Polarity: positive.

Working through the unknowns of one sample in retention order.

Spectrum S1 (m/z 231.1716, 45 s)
- above 50% of base peak: 86.0957 [C5H12N+ loss of C6H11NO3]
- 10-50%: 231.1729; 125.1368; 87.0987
- below 10%: 214.1583; 185.9549; 185.1659 [C10H21N2O+ loss of CH2O2]; 154.0143; 135.0002; 90.9038
Identity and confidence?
C11H23N2O3+; most likely C11H22N2O3 as [M+H]+. No structure assigned. Class: Carboxylic acids and derivatives.
Structure candidates for C11H22N2O3 [M+H]+, most likely first: 10% Leucylvaline, CC(C)CC(N)C(=O)NC(C(=O)O)C(C)C | 90% something else

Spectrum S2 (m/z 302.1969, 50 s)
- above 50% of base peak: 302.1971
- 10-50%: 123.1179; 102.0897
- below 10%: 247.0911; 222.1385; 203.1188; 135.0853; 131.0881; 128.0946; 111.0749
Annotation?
Ion formula probably C15H28NO5+. A better scan would help confirm this.

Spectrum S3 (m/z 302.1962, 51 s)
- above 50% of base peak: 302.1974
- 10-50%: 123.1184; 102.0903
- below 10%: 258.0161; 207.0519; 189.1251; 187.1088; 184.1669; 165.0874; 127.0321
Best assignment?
Ion formula probably C15H28NO5+.

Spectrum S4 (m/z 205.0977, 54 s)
- above 50% of base peak: 188.0714 [C11H10NO2+ loss of NH3]
- 10-50%: 205.1013; 195.9622; 146.0637; 144.0808 [C10H10N+ loss of CH3NO2]; 122.0588; 118.0625; 115.0535 [C9H7+ loss of C2H6N2O2]
- below 10%: 189.0726; 118.9382
Annotation?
C11H13N2O2+; most likely C11H12N2O2 as [M+H]+. No structure assigned.
Structure candidates for C11H12N2O2 [M+H]+, most likely first: 22% Tryptophan, NC(Cc1c[nH]c2ccccc12)C(=O)O | 5% 2-(1H-indol-3-ylmethylamino)acetic acid, O=C(O)CNCc1c[nH]c2ccccc12 | 73% something else

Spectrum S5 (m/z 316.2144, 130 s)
- above 50% of base peak: 316.2132 [precursor]
- 10-50%: 123.1160 [C9H15+ loss of C7H15NO5]; 102.0916 [C5H12NO+]
- below 10%: 314.2003; 227.1765; 215.0037; 149.0620; 133.0463; 115.0413 [C8H5N+•]; 106.0381
Identity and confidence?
C16H30NO5+; most likely C16H29NO5 as [M+H]+. No structure assigned. A better scan would help confirm this.

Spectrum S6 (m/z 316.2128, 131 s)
- above 50% of base peak: 316.2113 [precursor]; 102.0917 [C5H12NO+]
- 10-50%: 123.1168 [C9H15+ loss of C7H15NO5]
- below 10%: 201.1188; 199.1715; 184.1700 [C11H22NO+ loss of C5H8O4]; 173.2112; 149.0599 [C9H9O2+ loss of C7H21NO3]; 133.0480; 103.0938
Best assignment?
C16H30NO5+; most likely C16H29NO5 as [M+H]+. No structure assigned. A better scan would help confirm this.
Structure candidates for C16H29NO5 [M+H]+, most likely first: 9% COC(=O)CCC(=O)OCCN1C(C)(C)CC(O)CC1(C)C | 3% CC1(C)CC(OC(=O)CCCC(=O)O)CC(C)(C)N1CCO (in silico) | 88% something else

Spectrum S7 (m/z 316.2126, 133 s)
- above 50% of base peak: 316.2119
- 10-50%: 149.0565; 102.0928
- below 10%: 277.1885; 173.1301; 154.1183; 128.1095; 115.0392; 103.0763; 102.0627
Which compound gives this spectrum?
The ion is C16H30NO5+. A better scan would help confirm this.

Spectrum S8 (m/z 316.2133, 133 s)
- above 50% of base peak: 316.2138 [precursor]
- 10-50%: 149.0592 [C9H9O2+ loss of C7H21NO3]; 123.1175 [C9H15+ loss of C7H15NO5]; 102.0911 [C5H12NO+]
- below 10%: 252.9722; 231.1665; 173.1323 [C13H17+ loss of C3H13NO5]; 105.0339 [C7H5O+]; 84.0826; 81.0685
Annotation?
C16H30NO5+; most likely C16H29NO5 as [M+H]+. No structure assigned. A better scan would help confirm this.
Structure candidates for C16H29NO5 [M+H]+, most likely first: 9% COC(=O)CCC(=O)OCCN1C(C)(C)CC(O)CC1(C)C | 3% CC1(C)CC(OC(=O)CCCC(=O)O)CC(C)(C)N1CCO (in silico) | 88% something else

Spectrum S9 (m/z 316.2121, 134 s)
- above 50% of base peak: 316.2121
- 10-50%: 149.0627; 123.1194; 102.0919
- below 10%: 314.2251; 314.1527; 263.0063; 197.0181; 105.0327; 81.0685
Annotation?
The ion is C16H30NO5+. A better scan would help confirm this.

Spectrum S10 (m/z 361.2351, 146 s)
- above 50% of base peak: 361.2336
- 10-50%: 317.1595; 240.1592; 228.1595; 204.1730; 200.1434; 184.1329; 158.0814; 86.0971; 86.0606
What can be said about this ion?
Fragments with one fitting formula: 158.0814 C7H12NO3+, 86.0971 C5H12N+, 86.0606 C4H8NO+. Often a marker: 86.0971 (leucine or isoleucine immonium); isomers are possible.

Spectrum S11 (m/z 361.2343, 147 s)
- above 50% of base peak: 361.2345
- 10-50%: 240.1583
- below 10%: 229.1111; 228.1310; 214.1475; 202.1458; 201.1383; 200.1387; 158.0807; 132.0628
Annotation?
Not annotated.

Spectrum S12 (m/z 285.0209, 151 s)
- above 50% of base peak: 156.0112 [C6H6NO2S+ (piece *S(=O)(=O)c1ccc(N)cc1)]
- 10-50%: 285.0215 [precursor]; 108.0439 [C6H6NO+ loss of C4H4ClN3OS]
- below 10%: 281.1039; 212.1687; 157.0133; 130.0168; 96.0428
What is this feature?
Likely Sulfachloropyridazine, Nc1ccc(S(=O)(=O)Nc2ccc(Cl)nn2)cc1 (C10H9ClN4O2S, [M+H]+). Class: Benzene and substituted derivatives. A better scan would help confirm this.
Structure candidates for C10H9ClN4O2S [M+H]+, most likely first: 77% Sulfachloropyridazine, Nc1ccc(S(=O)(=O)Nc2ccc(Cl)nn2)cc1 | 10% Sulfaclozine, Nc1ccc(S(=O)(=O)Nc2cncc(Cl)n2)cc1 | 13% something else

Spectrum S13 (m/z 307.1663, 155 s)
- above 50% of base peak: 164.0701 [C9H10NO2+ loss of C7H13NO2]
- 10-50%: 227.1014 [C10H15N2O4+ loss of C6H8]; 182.0824; 170.0808 [C8H12NO3+ loss of C8H11NO]; 152.0701 [C8H10NO2+ loss of C8H13NO2]; 138.0925; 136.0745 [C8H10NO+ loss of C8H13NO3]; 124.0365
- below 10%: 126.0975; 79.0584
What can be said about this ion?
Ion formula probably C16H23N2O4+.

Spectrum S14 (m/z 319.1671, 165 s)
- above 50% of base peak: 194.0843; 166.0866 [C9H12NO2+ loss of C8H11NO2]
- 10-50%: 319.1657 [precursor]; 301.1574; 291.1729; 273.1587 [C16H21N2O2+ loss of CH2O2]; 148.0752 [C9H10NO+ loss of C8H13NO3]
- below 10%: 231.1538; 195.0858; 136.0755 [C8H10NO+ loss of C9H13NO3]
Which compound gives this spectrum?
C17H23N2O4+; most likely C17H22N2O4 as [M+H]+. No structure assigned. A better scan would help confirm this.
Structure candidates for C17H22N2O4 [M+H]+, most likely first: 12% CCc1c(Cc2[nH]c(C(=O)O)c(C)c2CC)[nH]c(C(=O)O)c1C | 88% something else

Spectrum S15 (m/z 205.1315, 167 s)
- above 50% of base peak: 205.1307 [precursor]
- 10-50%: 181.0314; 178.1212 [C9H17NNaO+ loss of HCN]
- below 10%: 188.1445; 188.0905; 179.1230; 168.9807; 151.0524; 132.0484; 109.0635
What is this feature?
The ion is C10H18N2NaO+. A better scan would help confirm this.

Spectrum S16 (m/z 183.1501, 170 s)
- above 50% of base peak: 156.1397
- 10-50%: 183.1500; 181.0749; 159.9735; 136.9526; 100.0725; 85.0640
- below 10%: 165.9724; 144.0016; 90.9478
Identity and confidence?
The ion is C10H19N2O+. A better scan would help confirm this.

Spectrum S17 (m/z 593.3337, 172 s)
- above 50% of base peak: 593.3344 [precursor]
- 10-50%: 591.3126; 469.2537 [C26H35N3O5+•]; 345.1750; 344.1729; 343.1660 [C19H23N2O4+]; 211.1225 [C14H15N2+]
- below 10%: 468.2494 [C26H34N3O5+ loss of C7H11NO]; 285.1604 [C17H21N2O2+]; 225.1399 [C15H17N2+]
Annotation?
Ion formula probably C33H45N4O6+. Class: Tetrapyrroles and derivatives.
Structure candidates for C33H44N4O6 [M+H]+, most likely first: 47% Urobilinogen, CCC1=C(C)C(Cc2[nH]c(Cc3[nH]c(CC4NC(=O)C(C)=C4CC)c(C)c3CCC(=O)O)c(CCC(=O)O)c2C)NC1=O | 53% something else

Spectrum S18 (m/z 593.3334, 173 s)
- above 50% of base peak: 593.3331 [precursor]
- 10-50%: 591.3191; 345.1786; 344.1733; 343.1657 [C19H23N2O4+]
- below 10%: 469.2548 [C28H37O6+ loss of C5H8N4]; 468.2514; 285.1588 [C17H21N2O2+]; 225.1390 [C15H17N2+]; 211.1235 [C14H15N2+]
Identity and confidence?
C33H45N4O6+; most likely C33H44N4O6 as [M+H]+. No structure assigned. Class: Tetrapyrroles and derivatives.
Structure candidates for C33H44N4O6 [M+H]+, most likely first: 12% CCC1=C(C)C(=O)NC1CC1=NC(=Cc2[nH]c(CC3NC(=O)C(CC)C3C)c(C)c2CCC(=O)O)C(CCC(=O)O)=C1C (in silico) | 4% CCC=C(C)C(Cc1[nH]c(C=C2N=C(CC3NC(=O)C(C)=C3CC)C(C)=C2CCC(=O)O)c(CCC(=O)O)c1C)NC=O | 84% something else

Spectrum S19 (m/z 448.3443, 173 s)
- above 50% of base peak: 430.3300 [C27H44NO3+ loss of H2O]
- 10-50%: 431.3421; 273.2200 [C19H29O+ loss of C8H17NO3]; 255.2124; 243.0648; 161.1264; 161.0860; 129.0811; 128.0701 [C6H10NO2+]; 83.0531
What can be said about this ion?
Ion formula probably C27H46NO4+. Class: Steroids and steroid derivatives.

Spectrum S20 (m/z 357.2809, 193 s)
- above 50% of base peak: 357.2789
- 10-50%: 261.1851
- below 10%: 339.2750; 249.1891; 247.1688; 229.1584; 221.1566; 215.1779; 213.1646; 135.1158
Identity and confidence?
Ion formula probably C24H37O2+. A better scan would help confirm this.

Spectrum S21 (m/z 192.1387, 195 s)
- above 50% of base peak: 192.1391 [precursor]
- 10-50%: 119.0494 [C8H7O+ loss of C4H11N]
- below 10%: 174.1123; 169.9914; 169.9462; 168.9454; 133.0650 [C9H9O+ loss of C3H9N]; 120.0555; 91.0531 [C7H7+ loss of C5H11NO]
What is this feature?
The ion is C12H18NO+. Class: Benzene and substituted derivatives. A better scan would help confirm this.

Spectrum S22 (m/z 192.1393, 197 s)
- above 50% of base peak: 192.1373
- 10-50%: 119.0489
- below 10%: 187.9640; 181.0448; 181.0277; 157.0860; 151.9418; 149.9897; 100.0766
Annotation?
Tentatively DEET, CCN(CC)C(=O)c1cccc(C)c1 (C12H17NO, [M+H]+).

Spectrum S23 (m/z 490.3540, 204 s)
- above 50% of base peak: 490.3533 [precursor]; 430.3291 [C27H44NO3+ loss of C2H4O2]
- 10-50%: 472.3410 [C29H46NO4+ loss of H2O]; 431.3356; 383.2924 [C26H39O2+ loss of C3H9NO3]; 161.1307
- below 10%: 473.3499; 412.3216 [C27H42NO2+ loss of C2H6O3]; 273.2197 [C19H29O+]; 178.1225 [C11H16NO+]
What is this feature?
C29H48NO5+; most likely C29H47NO5 as [M+H]+. No structure assigned. Class: Steroids and steroid derivatives.
Structure candidates for C29H47NO5 [M+H]+, most likely first: 15% CC(=O)OC1CC(CO)CNC12OC1CC3C4CCC5CC(O)CCC5(C)C4CCC3(C)C1C2C (in silico) | 3% CC(=O)OC1CCC2(C)C(CCC3C2CCC2(C)C3CC3OC4(NCC(CO)CC4O)C(C)C32)C1 (in silico) | 82% something else

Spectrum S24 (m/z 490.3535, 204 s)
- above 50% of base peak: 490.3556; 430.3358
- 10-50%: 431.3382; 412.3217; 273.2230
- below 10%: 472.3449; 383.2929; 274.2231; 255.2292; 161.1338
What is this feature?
The ion is C29H48NO5+. A better scan would help confirm this.

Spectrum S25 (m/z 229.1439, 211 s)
- above 50% of base peak: 193.1227 [C12H17O2+ loss of 2 H2O]; 147.1170 [C11H15+ loss of CH6O4]
- 10-50%: 211.1330 [C12H19O3+ loss of H2O]; 194.1277; 165.1262 [C11H17O+ loss of CH2O2 + H2O]; 151.1118 [C10H15O+ loss of C2H6O3]; 137.0618; 135.0818; 133.1012 [C10H13+ loss of C2H8O4]; 107.0837
Annotation?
C12H21O4+; most likely C12H20O4 as [M+H]+. No structure assigned.

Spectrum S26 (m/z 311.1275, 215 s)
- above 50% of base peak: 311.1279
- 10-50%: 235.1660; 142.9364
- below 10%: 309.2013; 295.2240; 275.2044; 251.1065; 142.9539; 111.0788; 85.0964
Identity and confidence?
Mass differences fit C2H4O2 to 251.1065.

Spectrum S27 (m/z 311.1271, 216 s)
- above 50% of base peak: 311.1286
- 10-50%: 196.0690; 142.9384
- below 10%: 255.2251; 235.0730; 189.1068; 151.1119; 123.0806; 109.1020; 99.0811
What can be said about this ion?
Fragments with one fitting formula: 109.1020 C8H13+, 99.0811 C6H11O+.

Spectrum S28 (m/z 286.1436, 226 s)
- above 50% of base peak: 286.1425 [precursor]; 201.0551 [C12H9O3+ loss of C5H11N]
- 10-50%: 188.1507; 171.0501; 149.1192 [C10H15N+•]; 144.0556; 143.0494 [C10H7O+ loss of C7H13NO2]; 135.0473; 115.0547 [C9H7+ loss of C8H13NO3]; 103.0755 [C5H11O2+ loss of C12H9NO]
Identity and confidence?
[M+H]+ of C17H19NO3; probably Piperine, O=C(C=CC=Cc1ccc2c(c1)OCO2)N1CCCCC1 or a near isomer. Class: Benzodioxoles.
Structure candidates for C17H19NO3 [M+H]+, most likely first: 39% Piperine, O=C(C=CC=Cc1ccc2c(c1)OCO2)N1CCCCC1 | 61% something else

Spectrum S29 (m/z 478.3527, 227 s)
- above 50% of base peak: 104.0696 [C4H10NO2+]
- 10-50%: 478.3563 [precursor]; 222.1622 [C14H22O2+•]; 207.0331; 113.0597 [C6H9O2+]; 105.0759; 99.0443 [C5H7O2+]; 91.0528
- below 10%: 201.1615; 105.0417
What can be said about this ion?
Ion formula probably C28H48NO5+. Class: Steroids and steroid derivatives.
Structure candidates for C28H47NO5 [M+H]+, most likely first: 13% CC(CNC(=O)CCC(C)C1CCC2C3C(O)CC4CC(O)CCC4(C)C3CCC12C)C(=O)O | 7% CC(CC(=O)O)NC(=O)CCC(C)C1CCC2C3C(O)CC4CC(O)CCC4(C)C3CCC12C | 3% CC(CCC(=O)N(C)CCC(=O)O)C1CCC2C3C(O)CC4CC(O)CCC4(C)C3CCC12C | 3% CCOC(=O)CNC(=O)CCC(C)C1CCC2C3C(O)CC4CC(O)CCC4(C)C3CCC12C | 74% something else

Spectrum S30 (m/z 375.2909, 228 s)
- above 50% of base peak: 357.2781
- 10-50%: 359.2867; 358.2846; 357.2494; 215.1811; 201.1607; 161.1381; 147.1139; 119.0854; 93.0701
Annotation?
The ion is C24H39O3+. Some main peaks are unassigned, so the spectrum may be mixed.

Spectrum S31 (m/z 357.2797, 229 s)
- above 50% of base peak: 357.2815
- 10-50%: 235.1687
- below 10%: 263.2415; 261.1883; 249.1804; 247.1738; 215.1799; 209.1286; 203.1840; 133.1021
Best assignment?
Fragments with one fitting formula: 133.1021 C10H13+.

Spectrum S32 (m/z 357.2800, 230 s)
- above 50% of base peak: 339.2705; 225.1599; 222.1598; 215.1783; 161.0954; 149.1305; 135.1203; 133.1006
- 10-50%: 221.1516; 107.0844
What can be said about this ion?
Mass differences fit H2O to 339.2705. Fragments with one fitting formula: 133.1006 C10H13+.

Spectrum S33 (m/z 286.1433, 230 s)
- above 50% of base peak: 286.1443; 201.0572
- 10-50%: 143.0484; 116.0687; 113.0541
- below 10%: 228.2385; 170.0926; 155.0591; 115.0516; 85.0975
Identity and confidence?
The ion is C17H20NO3+.

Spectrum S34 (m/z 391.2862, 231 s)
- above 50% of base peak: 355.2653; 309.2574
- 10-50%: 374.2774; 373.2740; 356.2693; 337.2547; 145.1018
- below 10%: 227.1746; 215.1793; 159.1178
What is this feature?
The ion is C24H39O4+. A better scan would help confirm this.
